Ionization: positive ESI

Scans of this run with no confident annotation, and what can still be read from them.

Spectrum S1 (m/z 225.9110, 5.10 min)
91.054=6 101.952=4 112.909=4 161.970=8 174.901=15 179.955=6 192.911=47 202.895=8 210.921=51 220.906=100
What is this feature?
Likely inorganic or metal-containing ion.

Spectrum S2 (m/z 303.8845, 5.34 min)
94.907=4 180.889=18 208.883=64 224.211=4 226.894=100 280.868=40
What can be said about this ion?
Likely inorganic or metal-containing ion.

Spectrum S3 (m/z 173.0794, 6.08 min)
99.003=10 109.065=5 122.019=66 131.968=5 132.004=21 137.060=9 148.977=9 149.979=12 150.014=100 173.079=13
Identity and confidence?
Ion formula probably C6H14NaO4+. This spectrum alone may not be enough to confirm it. Much of the strong signal is not assigned to this ion.

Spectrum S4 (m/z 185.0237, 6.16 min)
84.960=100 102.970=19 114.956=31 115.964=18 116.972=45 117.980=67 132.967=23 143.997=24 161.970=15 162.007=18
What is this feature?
Likely inorganic or metal-containing ion.

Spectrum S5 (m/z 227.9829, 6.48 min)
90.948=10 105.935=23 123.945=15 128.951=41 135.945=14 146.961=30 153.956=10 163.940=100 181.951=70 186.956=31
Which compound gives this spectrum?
Likely inorganic or metal-containing ion.

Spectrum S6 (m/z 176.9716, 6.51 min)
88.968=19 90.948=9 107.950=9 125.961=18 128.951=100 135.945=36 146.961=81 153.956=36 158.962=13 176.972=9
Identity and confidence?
Likely inorganic or metal-containing ion.

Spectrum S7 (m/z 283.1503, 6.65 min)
81.070=3(C6H9+) 89.060=16(C4H9O2+) 97.101=3(C7H13+) 99.044=3(C5H7O2+) 133.086=4(C6H13O3+) 163.148=2(C12H19+) 225.109=3(C10H18NaO4+ loss of C3H6O) 235.129=6(C12H20NaO3+ loss of CH4O2) 265.140=12(C13H22NaO4+ loss of H2O) 283.151=100(precursor)
Identity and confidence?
Ion formula probably C13H24NaO5+. This spectrum alone may not be enough to confirm it.

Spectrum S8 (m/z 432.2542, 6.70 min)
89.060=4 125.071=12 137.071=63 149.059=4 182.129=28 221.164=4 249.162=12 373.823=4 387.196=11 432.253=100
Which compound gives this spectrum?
Neutral losses: C2H7N to 387.196. Low-mass fragments fit 137.071 C7H9N2O+, 89.060 C4H9O2+.

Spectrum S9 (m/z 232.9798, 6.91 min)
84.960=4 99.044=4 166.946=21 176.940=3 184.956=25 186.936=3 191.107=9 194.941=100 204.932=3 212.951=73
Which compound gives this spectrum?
Likely inorganic or metal-containing ion.

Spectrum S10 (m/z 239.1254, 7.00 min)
89.060=38(C4H9O2+) 95.085=2 121.101=2 123.042=27(C5H8NaO2+) 133.086=16(C6H13O3+) 163.073=17(C8H12NaO2+ loss of C3H8O2) 181.084=95(C8H14NaO3+ loss of C3H6O) 192.911=2 221.115=38(C11H18NaO3+ loss of H2O) 239.125=100(precursor)
Annotation?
Ion C11H20NaO4+, likely [M+Na]+ of C11H20O4; structure open.

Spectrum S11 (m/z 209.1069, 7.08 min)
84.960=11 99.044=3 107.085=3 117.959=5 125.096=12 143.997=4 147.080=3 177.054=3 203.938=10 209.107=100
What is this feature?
Low-mass fragments fit 107.085 C8H11+.

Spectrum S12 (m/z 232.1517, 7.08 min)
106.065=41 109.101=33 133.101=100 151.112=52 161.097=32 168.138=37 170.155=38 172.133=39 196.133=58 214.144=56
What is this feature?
No confident match or formula.

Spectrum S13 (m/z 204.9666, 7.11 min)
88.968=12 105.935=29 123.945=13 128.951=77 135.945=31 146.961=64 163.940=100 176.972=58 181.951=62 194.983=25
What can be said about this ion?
Likely inorganic or metal-containing ion.

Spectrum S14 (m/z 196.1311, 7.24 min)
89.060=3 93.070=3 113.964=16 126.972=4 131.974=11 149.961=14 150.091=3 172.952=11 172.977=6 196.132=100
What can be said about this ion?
Ion formula C9H19NNaO2+; adduct and structure open. This ion alone may not settle the call.

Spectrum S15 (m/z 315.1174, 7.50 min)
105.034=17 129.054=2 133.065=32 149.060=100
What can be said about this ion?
Ranked ion formulas (unconfirmed): C13H19N2O7+ 0.20.

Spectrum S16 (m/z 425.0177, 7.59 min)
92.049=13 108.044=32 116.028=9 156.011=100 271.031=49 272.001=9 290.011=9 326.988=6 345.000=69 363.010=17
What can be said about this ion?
Low-mass fragments fit 108.044 C6H6NO+, 92.049 C6H6N+.

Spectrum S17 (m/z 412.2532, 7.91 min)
81.005=5 83.085=5(C6H11+) 113.059=18(C6H9O2+) 140.068=13 185.927=5 201.112=100(C10H17O4+) 245.138=7 377.217=6(C18H33O8+ loss of H2O + NH3) 388.973=6
Identity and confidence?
Ion C18H38NO9+, likely [M+NH4]+ of C18H34O9; structure open.
Chance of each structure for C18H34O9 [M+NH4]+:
- O=C(O)CCCCCCC(=O)OCCOCCOCCOCCOCCO (in silico) 0.20
- not listed 0.80

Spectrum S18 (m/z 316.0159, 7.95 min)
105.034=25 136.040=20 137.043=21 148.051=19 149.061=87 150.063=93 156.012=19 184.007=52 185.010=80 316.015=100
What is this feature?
No confident match or formula.

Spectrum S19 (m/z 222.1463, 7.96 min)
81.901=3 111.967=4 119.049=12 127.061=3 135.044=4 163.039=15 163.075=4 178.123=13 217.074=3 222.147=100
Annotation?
Ion formula probably C11H21NNaO2+.

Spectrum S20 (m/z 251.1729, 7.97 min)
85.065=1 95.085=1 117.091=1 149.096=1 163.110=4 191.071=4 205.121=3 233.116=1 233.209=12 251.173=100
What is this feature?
Ion formula C12H24N2NaO2+; adduct and structure open. This ion alone may not settle the call.

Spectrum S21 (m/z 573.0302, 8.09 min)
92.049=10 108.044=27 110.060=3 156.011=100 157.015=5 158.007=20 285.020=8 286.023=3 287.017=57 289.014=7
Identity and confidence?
Possibly a dimer of the ion at 287.017. Low-mass fragments fit 108.044 C6H6NO+, 92.049 C6H6N+.

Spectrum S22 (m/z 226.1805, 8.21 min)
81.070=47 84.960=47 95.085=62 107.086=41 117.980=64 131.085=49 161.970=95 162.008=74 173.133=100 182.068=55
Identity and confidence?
Ion C13H24NO2+, likely [M+H]+ of C13H23NO2; structure open. Much of the strong signal is not assigned to this ion.

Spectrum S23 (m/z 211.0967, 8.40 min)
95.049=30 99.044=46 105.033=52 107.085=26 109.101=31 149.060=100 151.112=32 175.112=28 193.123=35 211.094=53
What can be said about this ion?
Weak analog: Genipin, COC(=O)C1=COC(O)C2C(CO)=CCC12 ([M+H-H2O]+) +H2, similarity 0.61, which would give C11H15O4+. Ranked ion formulas (unconfirmed): C11H15O4+ 0.47. Low-mass fragments fit 109.101 C8H13+, 107.085 C8H11+.

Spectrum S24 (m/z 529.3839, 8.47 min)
81.070=8(C6H9+) 83.086=9(C6H11+) 123.116=26(C9H15+) 140.143=44(C9H18N+) 313.931=4 342.264=27(C19H36NO4+) 482.384=31 511.477=4 514.743=5 529.386=100(precursor)
Identity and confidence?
Ion C28H53N2O7+, likely [M+H]+ of C28H52N2O7; structure open.

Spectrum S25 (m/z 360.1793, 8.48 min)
95.085=4(C7H11+) 97.065=4(C6H9O+) 105.033=53(C7H5O+) 109.065=4 121.079=3 142.098=28 163.076=100(C10H11O2+) 219.174=8(C15H23O+) 279.196=4
Which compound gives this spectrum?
Likely Di(propylene glycol) dibenzoate, CC(COCC(C)OC(=O)c1ccccc1)OC(=O)c1ccccc1 or a close isomer (C20H22O5, [M+NH4]+). Class: Benzene and substituted derivatives.
Chance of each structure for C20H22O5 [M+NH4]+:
- Di(propylene glycol) dibenzoate, CC(COCC(C)OC(=O)c1ccccc1)OC(=O)c1ccccc1 0.30
- 2-(2-benzoyloxypropoxy)propyl benzoate, CC(COC(=O)c1ccccc1)OCC(C)OC(=O)c1ccccc1 0.14
- 2-(1-benzoyloxypropan-2-yloxy)propyl benzoate, CC(COC(=O)c1ccccc1)OC(C)COC(=O)c1ccccc1 0.06
- 3-(3-benzoyloxypropoxy)propyl benzoate, O=C(OCCCOCCCOC(=O)c1ccccc1)c1ccccc1 0.04
- not listed 0.46

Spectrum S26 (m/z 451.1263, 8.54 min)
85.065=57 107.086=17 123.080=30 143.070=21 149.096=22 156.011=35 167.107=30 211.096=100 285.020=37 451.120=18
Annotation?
Low-mass fragments fit 149.096 C10H13O+, 143.070 C7H11O3+, 107.086 C8H11+, 85.065 C5H9O+.

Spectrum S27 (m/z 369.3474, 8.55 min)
81.070=3 83.086=2 95.086=3 128.143=49(C8H18N+) 142.159=100(C9H20N+) 210.185=65(C13H24NO+) 227.212=21(C13H27N2O+) 228.196=7(C13H26NO2+) 229.179=3 369.347=15(precursor)
Best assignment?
Ion formula probably C22H45N2O2+.

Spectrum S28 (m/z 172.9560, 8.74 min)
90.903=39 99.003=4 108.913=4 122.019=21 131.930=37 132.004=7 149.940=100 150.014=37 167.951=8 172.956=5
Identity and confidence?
Likely inorganic or metal-containing ion.

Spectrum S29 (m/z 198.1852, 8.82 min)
81.070=25(C6H9+) 83.086=61(C6H11+) 97.101=49(C7H13+) 107.085=31(C8H11+ loss of C4H13NO) 115.957=48 133.968=100 151.979=77 163.148=88(C12H19+ loss of H2O + NH3) 181.159=44(C12H21O+ loss of NH3) 198.185=80(precursor)
What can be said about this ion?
Ion formula C12H24NO+; adduct and structure open.

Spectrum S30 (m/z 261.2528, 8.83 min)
83.086=17(C6H11+) 95.086=20(C7H11+) 107.086=31(C8H11+) 162.136=20 163.148=83 181.159=58 198.157=17 198.185=39(C12H24NO+ loss of C2H9NO) 215.184=16 216.196=100(C12H26NO2+ loss of C2H7N)
Annotation?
Ion formula probably C14H33N2O2+.

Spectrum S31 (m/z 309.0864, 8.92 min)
80.948=4 120.044=25(C7H6NO+) 249.066=100(C15H9N2O2+ loss of C2H4O2) 309.086=37(precursor)
Best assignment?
Ion C17H13N2O4+, likely [M+H]+ of C17H12N2O4; structure open.
Chance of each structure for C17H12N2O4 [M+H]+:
- COC(=O)C1(O)c2ccccc2N=C2C(=O)c3ccccc3N21 0.40
- not listed 0.60

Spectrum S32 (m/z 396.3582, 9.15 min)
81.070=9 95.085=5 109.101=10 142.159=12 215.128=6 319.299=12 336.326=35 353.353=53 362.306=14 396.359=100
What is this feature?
Ranked ion formulas (unconfirmed): C23H46N3O2+ 0.32. Neutral losses: HNCO to 353.353. Low-mass fragments fit 142.159 C9H20N+, 109.101 C8H13+, 95.085 C7H11+, 81.070 C6H9+.

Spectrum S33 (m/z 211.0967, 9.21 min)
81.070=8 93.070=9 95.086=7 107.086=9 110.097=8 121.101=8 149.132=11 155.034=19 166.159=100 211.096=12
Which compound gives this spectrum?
Ion C11H15O4+, likely [M+H]+ of C11H14O4; structure open. Much of the strong signal is not assigned to this ion.

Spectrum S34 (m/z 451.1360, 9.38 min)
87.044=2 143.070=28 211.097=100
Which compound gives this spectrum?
Ranked ion formulas (unconfirmed): C18H28O11P+ 0.44; C23H24NaO8+ 0.27.
